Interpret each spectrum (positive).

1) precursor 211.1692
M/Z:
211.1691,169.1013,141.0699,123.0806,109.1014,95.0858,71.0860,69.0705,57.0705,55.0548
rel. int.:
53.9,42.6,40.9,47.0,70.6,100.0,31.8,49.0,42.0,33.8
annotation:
C13H23O2+ precursor,-,-,C8H11O+ (C5H12O lost),C8H13+,C7H11+,C5H11+,C5H9+,C4H9+,C4H7+
Result: C13H23O2+; most likely C13H22O2 as [M+H]+. No structure assigned. Elutes at 317 s.

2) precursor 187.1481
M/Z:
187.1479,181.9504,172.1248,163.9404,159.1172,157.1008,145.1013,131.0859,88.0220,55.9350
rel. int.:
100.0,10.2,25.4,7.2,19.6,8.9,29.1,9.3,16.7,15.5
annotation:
C14H19+ precursor,-,C13H16+•,-,C12H15+ (C2H4 lost),C12H13+ (C2H6 lost),C11H13+ (C3H6 lost),C10H11+ (C4H8 lost),-,-
Result: Ion formula probably C14H19+. Elutes at 300 s.

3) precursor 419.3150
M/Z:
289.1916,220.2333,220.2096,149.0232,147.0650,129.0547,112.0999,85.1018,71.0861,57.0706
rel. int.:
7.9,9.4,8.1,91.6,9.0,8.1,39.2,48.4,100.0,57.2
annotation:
-,-,-,C8H5O3+,C6H11O4+,C6H9O3+,-,C6H13+,C5H11+,C4H9+
Result: C26H43O4+; most likely C26H42O4 as [M+H]+. No structure assigned. Elutes at 229 s.
Ranked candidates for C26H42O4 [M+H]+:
Diisononyl phthalate, CC(C)CCCCCCOC(=O)c1ccccc1C(=O)OCCCCCCC(C)C 0.30
Bis(3,5,5-trimethylhexyl) phthalate, CC(CCOC(=O)c1ccccc1C(=O)OCCC(C)CC(C)(C)C)CC(C)(C)C 0.05
bis(2,4-dimethylheptyl) benzene-1,2-dicarboxylate, CCCC(C)CC(C)COC(=O)c1ccccc1C(=O)OCC(C)CC(C)CCC 0.03
none of these 0.62

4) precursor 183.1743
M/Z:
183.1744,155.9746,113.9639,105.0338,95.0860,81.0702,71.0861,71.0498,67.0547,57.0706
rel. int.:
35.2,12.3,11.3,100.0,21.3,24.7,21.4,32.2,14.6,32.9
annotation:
C12H23O+ precursor,-,-,-,C7H11+ (C5H12O lost),C6H9+,C5H11+,C4H7O+,C5H7+,C4H9+
Result: Ion formula C12H23O+; adduct and structure open. Elutes at 291 s.

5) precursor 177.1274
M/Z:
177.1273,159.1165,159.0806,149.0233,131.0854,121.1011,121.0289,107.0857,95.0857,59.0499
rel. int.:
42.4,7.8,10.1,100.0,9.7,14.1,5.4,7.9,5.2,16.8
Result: Ion formula C12H17O+; adduct and structure open. Some main peaks are unassigned, so the spectrum may be mixed. Elutes at 235 s.

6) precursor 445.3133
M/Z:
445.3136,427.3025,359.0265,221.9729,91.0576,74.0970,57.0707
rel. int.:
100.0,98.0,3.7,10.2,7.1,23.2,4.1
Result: Small ions: 74.0970 C4H12N+. No formula scored well. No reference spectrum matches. Elutes at 335 s.

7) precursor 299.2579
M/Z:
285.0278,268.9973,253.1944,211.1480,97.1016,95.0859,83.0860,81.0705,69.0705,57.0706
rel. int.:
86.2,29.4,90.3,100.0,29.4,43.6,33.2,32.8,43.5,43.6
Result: Ion formula C18H35O3+; adduct and structure open. Elutes at 315 s.

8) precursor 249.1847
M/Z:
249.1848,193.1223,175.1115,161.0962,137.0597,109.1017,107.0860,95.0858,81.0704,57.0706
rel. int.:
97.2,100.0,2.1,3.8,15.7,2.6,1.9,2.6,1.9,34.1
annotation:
C16H25O2+ precursor,C12H17O2+ from *c1cc(C(C)=O)cc(C(C)(C)C)c1O,-,-,C8H9O2+,-,-,-,-,C4H9+ from *C(C)(C)C
Result: Likely 3',5'-Bis(tert-butyl)-4'-hydroxyacetophenone, CC(=O)c1cc(C(C)(C)C)c(O)c(C(C)(C)C)c1 (C16H24O2, [M+H]+). Elutes at 330 s.
Ranked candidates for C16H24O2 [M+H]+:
3',5'-Bis(tert-butyl)-4'-hydroxyacetophenone, CC(=O)c1cc(C(C)(C)C)c(O)c(C(C)(C)C)c1 0.75
1-(3,5-ditert-butyl-2-hydroxyphenyl)ethanone, CC(=O)c1cc(C(C)(C)C)cc(C(C)(C)C)c1O 0.03
7-tert-butyl-2,2,8-trimethyl-3,4-dihydrochromen-6-ol, Cc1c2c(cc(O)c1C(C)(C)C)CCC(C)(C)O2 0.03
none of these 0.19

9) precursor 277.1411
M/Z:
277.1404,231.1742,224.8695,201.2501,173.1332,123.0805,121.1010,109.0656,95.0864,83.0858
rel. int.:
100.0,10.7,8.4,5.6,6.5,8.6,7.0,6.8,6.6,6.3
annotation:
C14H22NaO4+ precursor,-,-,-,C13H17+,C8H11O+,C9H13+,C7H9O+,C7H11+,C6H11+
Result: C14H22NaO4+; most likely C14H22O4 as [M+Na]+. No structure assigned. Another ion of the same compound would help confirm this. Elutes at 241 s.

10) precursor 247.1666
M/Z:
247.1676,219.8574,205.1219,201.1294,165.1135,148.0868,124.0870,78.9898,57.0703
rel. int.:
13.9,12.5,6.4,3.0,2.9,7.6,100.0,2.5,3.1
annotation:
C12H19N6+ precursor,-,-,-,-,C8H10N3+ (C4H9N3 lost),C6H10N3+,-,-
Result: Ion formula probably C12H19N6+. Elutes at 281 s.

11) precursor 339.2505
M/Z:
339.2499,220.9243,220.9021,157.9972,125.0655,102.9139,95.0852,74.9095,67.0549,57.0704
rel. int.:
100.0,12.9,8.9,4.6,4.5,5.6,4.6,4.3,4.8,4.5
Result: Ion formula probably C18H36NaO4+. Elutes at 321 s.

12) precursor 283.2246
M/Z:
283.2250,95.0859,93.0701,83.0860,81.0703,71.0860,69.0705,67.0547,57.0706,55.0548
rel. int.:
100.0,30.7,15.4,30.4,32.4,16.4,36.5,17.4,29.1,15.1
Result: Small ions: 83.0860 C6H11+, 81.0703 C6H9+, 71.0860 C5H11+, 69.0705 C5H9+, 67.0547 C5H7+, 55.0548 C4H7+. No formula scored well. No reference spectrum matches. Elutes at 329 s.

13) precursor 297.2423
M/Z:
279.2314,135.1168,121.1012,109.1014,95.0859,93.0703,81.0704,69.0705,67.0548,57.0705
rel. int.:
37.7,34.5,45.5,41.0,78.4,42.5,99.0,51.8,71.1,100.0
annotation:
-,C10H15+,C9H13+,C8H13+,C7H11+,C7H9+,C6H9+,C5H9+,C5H7+,C4H9+
Result: A weak lead: FA 18:1;O2, C18H34O4, [M+H-H2O]+. Elutes at 271 s.

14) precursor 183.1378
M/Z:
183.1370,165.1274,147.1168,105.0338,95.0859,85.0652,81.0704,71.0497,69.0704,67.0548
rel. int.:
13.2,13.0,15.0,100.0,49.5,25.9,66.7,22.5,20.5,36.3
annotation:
C11H19O2+ precursor,C11H17O+ (H2O lost),C11H15+ (2 H2O lost),-,C7H11+ (C4H8O2 lost),C5H9O+ (C6H10O lost),C6H9+,C4H7O+,C5H9+,C5H7+
Result: Ion formula C11H19O2+; adduct and structure open. Elutes at 272 s.
Ranked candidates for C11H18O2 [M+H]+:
geranyl formate, CC(C)=CCCC(C)=CCOC=O 0.13
6-(3-hexenyl)tetrahydro-2H-pyran-2-one, CCC=CCCC1CCCC(=O)O1 0.07
none of these 0.80

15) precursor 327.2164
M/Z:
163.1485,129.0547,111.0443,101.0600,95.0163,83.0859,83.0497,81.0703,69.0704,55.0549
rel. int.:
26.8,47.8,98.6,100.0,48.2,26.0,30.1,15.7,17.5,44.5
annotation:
C12H19+,C6H9O3+,C6H7O2+,C5H9O2+,-,C6H11+,C5H7O+,C6H9+,C5H9+,C4H7+
Result: Ion formula probably C18H31O5+. Elutes at 302 s.

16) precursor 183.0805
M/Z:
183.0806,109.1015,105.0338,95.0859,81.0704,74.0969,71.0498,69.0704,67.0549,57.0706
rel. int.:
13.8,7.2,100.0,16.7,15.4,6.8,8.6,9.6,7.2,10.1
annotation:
C13H11O+ precursor,-,C7H5O+ (C6H6 lost),-,-,-,-,-,C5H7+,-
Result: [M+H]+ of C13H10O; best candidate, uncertain: Benzophenone, O=C(c1ccccc1)c1ccccc1. Elutes at 274 s.
Ranked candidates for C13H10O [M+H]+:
Benzophenone, O=C(c1ccccc1)c1ccccc1 0.69
C=C1C=CC=C1C(=O)c1ccccc1 (in silico) 0.04
none of these 0.27

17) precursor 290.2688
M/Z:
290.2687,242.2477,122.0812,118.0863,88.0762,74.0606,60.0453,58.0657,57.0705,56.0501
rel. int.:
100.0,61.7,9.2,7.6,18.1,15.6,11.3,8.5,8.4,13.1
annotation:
C16H36NO3+ precursor,C15H32NO+ (CH4O2 lost),C4H12NO3+,C5H12NO2+,C4H10NO+,C3H8NO+,C2H6NO+,C3H8N+,C4H9+,C3H6N+
Result: C16H36NO3+; most likely C16H35NO3 as [M+H]+. No structure assigned. Elutes at 238 s.
Ranked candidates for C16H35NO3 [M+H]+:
N,N-bis(2-hydroxyethyl)dodecan-1-amine oxide, CCCCCCCCCCCC[N+]([O-])(CCO)CCO 0.49
none of these 0.51

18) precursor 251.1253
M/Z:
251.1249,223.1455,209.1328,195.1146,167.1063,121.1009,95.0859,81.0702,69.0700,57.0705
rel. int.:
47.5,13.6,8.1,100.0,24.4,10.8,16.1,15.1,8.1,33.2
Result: Ion formula C12H20NaO4+; adduct and structure open. Another ion of the same compound would help confirm this. Elutes at 319 s.

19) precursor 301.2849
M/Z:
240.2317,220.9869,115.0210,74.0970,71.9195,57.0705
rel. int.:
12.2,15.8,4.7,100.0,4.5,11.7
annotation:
-,-,-,C4H12N+,-,C4H9+
Result: Ion formula probably C17H37N2O2+. Elutes at 241 s.

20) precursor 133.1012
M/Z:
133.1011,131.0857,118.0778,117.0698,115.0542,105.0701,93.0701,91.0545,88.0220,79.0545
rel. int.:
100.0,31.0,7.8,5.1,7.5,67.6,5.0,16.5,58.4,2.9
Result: Ion formula C10H13+; adduct and structure open. Elutes at 281 s.

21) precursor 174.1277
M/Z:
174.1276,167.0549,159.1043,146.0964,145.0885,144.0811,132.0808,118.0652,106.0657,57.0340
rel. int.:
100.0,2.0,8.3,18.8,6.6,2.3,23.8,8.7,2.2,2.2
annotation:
C12H16N+ precursor,-,C11H13N+•,C10H12N+ (C2H4 lost),C10H11N+•,C10H10N+ (C2H6 lost),C9H10N+ (C3H6 lost),C8H8N+ (C4H8 lost),C7H8N+ (C5H8 lost),-
Result: [M+H]+ of C12H15N; probably 2,2,4-Trimethyl-1,2-dihydroquinoline, CC1=CC(C)(C)Nc2ccccc21 or a near isomer. Elutes at 317 s.
Ranked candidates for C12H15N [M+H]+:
2,2,4-Trimethyl-1,2-dihydroquinoline, CC1=CC(C)(C)Nc2ccccc21 0.42
none of these 0.58

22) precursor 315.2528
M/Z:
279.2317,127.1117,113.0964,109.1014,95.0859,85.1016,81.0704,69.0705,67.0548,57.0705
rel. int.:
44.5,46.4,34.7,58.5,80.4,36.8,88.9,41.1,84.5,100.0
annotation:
C18H31O2+ (2 H2O lost),C8H15O+,C7H13O+,C8H13+,C7H11+,C6H13+,C6H9+,C5H9+,C5H7+,C4H9+
Result: A weak lead: FA 18:1;O2, C18H34O4, [M+H]+. Elutes at 271 s.

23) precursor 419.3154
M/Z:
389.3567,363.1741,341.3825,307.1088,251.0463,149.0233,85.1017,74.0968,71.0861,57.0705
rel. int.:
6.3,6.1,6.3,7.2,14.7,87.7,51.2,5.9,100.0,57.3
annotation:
-,-,-,-,-,C8H5O3+,C6H13+,-,C5H11+,C4H9+
Result: C26H43O4+; most likely C26H42O4 as [M+H]+. No structure assigned. Elutes at 327 s.
Ranked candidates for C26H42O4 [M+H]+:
Diisononyl phthalate, CC(C)CCCCCCOC(=O)c1ccccc1C(=O)OCCCCCCC(C)C 0.30
Bis(3,5,5-trimethylhexyl) phthalate, CC(CCOC(=O)c1ccccc1C(=O)OCCC(C)CC(C)(C)C)CC(C)(C)C 0.05
bis(2,4-dimethylheptyl) benzene-1,2-dicarboxylate, CCCC(C)CC(C)COC(=O)c1ccccc1C(=O)OCC(C)CC(C)CCC 0.03
none of these 0.62

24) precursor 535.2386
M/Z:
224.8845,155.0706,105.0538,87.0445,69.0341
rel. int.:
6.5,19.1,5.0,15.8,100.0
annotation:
-,C8H11O3+,-,C4H7O2+,C4H5O+
Result: Likely CC(O)CC(=O)OC(C)CC(=O)OC(C)CC(=O)OC(C)CC(=O)OC(C)CC(=O)OC(C)CC(=O)O (C24H38O13, [M+H]+). Elutes at 250 s.
Ranked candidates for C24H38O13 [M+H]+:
CC(O)CC(=O)OC(C)CC(=O)OC(C)CC(=O)OC(C)CC(=O)OC(C)CC(=O)OC(C)CC(=O)O 0.74
none of these 0.26

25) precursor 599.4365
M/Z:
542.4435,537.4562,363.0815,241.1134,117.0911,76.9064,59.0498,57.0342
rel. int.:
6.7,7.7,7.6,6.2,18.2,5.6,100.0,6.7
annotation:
-,-,-,-,C6H13O2+,-,C3H7O+,C3H5O+
Result: [M+H]+ of C30H62O11; probably PPG (10), CC(O)COC(C)COC(C)COC(C)COC(C)COC(C)COC(C)COC(C)COC(C)COC(C)CO or a near isomer. Elutes at 268 s.
Ranked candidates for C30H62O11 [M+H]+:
PPG (10), CC(O)COC(C)COC(C)COC(C)COC(C)COC(C)COC(C)COC(C)COC(C)COC(C)CO 0.44
CC(O)COC(C)COC(C)COC(C)COC(C)COCC(C)OCC(C)OCC(C)OCC(C)OCC(C)O 0.11
none of these 0.45

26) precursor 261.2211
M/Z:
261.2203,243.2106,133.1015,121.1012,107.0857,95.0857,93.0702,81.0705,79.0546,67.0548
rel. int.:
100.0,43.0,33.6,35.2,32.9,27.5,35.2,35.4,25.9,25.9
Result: Losses from the precursor: H2O to 243.2106. Formula candidates: C18H29O+ (score 0.97, explains 74%). If C18H29O+: main product ions: 243.2106 C18H27+, 133.1015 C10H13+, 121.1012 C9H13+, 107.0857 C8H11+, 95.0857 C7H11+, 93.0702 C7H9+, 81.0705 C6H9+, 79.0546 C6H7+, 67.0548 C5H7+. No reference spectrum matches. Elutes at 272 s.

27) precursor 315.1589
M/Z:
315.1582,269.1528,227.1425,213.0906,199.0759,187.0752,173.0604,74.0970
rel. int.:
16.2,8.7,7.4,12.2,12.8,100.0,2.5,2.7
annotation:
C19H23O4+ precursor,-,-,C14H13O2+,C13H11O2+,C12H11O2+,-,-
Result: [M+H]+ of C19H22O4; best candidate, uncertain: CC(=O)c1ccc2c(c1)C(=O)CC1C(C)(C(=O)O)CCCC21C. Likely class: Prenol lipids. Elutes at 254 s.
Ranked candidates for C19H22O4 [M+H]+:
CC(=O)c1ccc2c(c1)C(=O)CC1C(C)(C(=O)O)CCCC21C 0.55
none of these 0.45

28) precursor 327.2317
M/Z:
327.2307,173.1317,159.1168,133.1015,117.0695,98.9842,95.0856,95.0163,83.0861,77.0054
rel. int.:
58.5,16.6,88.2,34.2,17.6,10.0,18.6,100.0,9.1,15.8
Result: Small ions: 159.1168 C12H15+, 133.1015 C10H13+, 95.0856 C7H11+, 83.0861 C6H11+. No formula scored well. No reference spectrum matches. Elutes at 311 s.

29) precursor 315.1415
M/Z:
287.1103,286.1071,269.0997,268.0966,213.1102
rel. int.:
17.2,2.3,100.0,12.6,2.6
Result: Losses from the precursor: C2H4 to 287.1103, C2H6O to 269.0997. Formula candidates: C13H24NaO7+ (score 0.32, explains 76%); C19H23O2S+ (score 0.12, explains 68%). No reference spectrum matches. Elutes at 285 s.

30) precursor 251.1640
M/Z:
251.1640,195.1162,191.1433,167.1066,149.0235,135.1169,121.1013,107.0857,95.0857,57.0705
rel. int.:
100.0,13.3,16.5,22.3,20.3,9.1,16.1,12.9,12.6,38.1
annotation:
C15H23O3+ precursor,-,C13H19O+ (C2H4O2 lost),C10H15O2+ (C5H8O lost),-,C10H15+,C9H13+,C8H11+,C7H11+,C4H9+
Result: C15H23O3+; most likely C15H22O3 as [M+H]+. No structure assigned. Elutes at 316 s.

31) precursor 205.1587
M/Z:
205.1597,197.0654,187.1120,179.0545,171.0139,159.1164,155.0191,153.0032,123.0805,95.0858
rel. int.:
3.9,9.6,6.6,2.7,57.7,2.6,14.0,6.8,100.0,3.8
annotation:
C14H21O+ precursor,-,-,-,-,-,-,-,C8H11O+ (C6H10 lost),-
Result: C14H21O+; most likely C14H20O as [M+H]+. No structure assigned. Elutes at 268 s.
Ranked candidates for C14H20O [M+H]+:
4,9-dimethyltricyclo[4.3.3.01,6]dodec-8-en-7-one, CC1=CC(=O)C23CCCC12CCC(C)C3 0.19
2,9-dimethyltricyclo[4.3.3.01,6]dodec-8-en-7-one, CC1=CC(=O)C23CCCC(C)C12CCC3 0.18
none of these 0.63

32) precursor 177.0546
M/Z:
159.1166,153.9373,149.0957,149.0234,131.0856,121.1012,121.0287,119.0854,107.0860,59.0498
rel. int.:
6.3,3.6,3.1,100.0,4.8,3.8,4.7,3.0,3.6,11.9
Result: Losses from the precursor: C2H4 to 149.0234. Formula candidates: C10H9O3+ (score 0.91, explains 39%). If C10H9O3+: fragments: 149.0234 C8H5O3+, 121.0287 C7H5O2+. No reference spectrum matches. Elutes at 254 s.

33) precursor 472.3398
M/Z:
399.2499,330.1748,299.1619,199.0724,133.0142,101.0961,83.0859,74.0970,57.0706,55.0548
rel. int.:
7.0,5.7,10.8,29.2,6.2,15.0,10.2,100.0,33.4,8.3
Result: Small ions: 101.0961 C6H13O+, 83.0859 C6H11+, 74.0970 C4H12N+, 55.0548 C4H7+. No formula scored well. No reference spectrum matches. Elutes at 334 s.

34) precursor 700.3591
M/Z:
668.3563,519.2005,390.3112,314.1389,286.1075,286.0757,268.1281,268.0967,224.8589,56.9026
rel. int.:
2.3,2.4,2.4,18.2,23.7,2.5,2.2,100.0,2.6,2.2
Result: No formula scored well. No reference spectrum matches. Elutes at 286 s.

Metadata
Mass spectrometer: Q Exactive HF
Run type: pooled QC
Project: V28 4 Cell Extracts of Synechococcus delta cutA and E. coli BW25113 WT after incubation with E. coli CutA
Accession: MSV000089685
